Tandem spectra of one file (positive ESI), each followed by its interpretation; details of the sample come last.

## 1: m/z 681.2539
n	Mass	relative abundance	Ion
1	519.201	100	C29H28N4NaO4+
2	177.054	58	C10H9O3+
3	399.143	47
4	207.065	22
5	357.133	7
6	283.133	4
7	181.086	3
Annotation: Likely formula C35H38N4O9 ([M+Na]+, ion C35H38N4NaO9+). Another ion of the same compound would help confirm this. (p = 0.73). Elutes at 6.4 min.

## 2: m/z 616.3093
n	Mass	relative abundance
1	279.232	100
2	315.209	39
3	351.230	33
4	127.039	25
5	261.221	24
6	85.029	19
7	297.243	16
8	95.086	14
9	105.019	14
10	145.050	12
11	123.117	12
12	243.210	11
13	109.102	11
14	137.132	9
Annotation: By mass alone: 137.132 C10H17+, 127.039 C6H7O3+, 123.117 C9H15+, 109.102 C8H13+, 105.019 C3H5O4+, 95.086 C7H11+, 85.029 C4H5O2+. Ranked ion formulas (unconfirmed): C31H47NNaO10+, score 0.10. Elutes at 6.5 min.

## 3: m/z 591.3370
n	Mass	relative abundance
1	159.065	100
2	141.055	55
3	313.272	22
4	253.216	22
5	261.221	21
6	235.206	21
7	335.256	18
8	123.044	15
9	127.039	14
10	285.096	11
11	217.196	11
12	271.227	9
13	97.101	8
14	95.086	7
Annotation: By mass alone: 127.039 C6H7O3+, 97.101 C7H13+, 95.086 C7H11+. Elutes at 6.6 min.

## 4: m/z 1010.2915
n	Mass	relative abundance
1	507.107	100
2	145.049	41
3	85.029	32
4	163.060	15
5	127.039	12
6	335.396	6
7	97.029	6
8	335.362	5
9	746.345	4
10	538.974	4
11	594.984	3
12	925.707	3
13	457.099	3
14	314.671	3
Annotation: By mass alone: 127.039 C6H7O3+, 97.029 C5H5O2+, 85.029 C4H5O2+. Elutes at 7.0 min.

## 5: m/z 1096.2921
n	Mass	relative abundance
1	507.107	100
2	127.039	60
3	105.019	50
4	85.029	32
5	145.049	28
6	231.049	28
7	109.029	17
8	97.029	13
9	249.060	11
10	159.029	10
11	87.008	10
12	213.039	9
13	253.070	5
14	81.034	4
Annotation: By mass alone: 109.029 C6H5O2+, 105.019 C3H5O4+, 97.029 C5H5O2+, 87.008 C3H3O3+, 85.029 C4H5O2+. Elutes at 7.1 min.

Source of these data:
Source: Aloe vera
Instrument: Orbitrap Fusion
Study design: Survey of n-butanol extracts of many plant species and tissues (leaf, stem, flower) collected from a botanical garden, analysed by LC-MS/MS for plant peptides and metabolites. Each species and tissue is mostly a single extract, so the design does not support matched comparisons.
Setting: botanical garden, adult live plants
Material: flower
Data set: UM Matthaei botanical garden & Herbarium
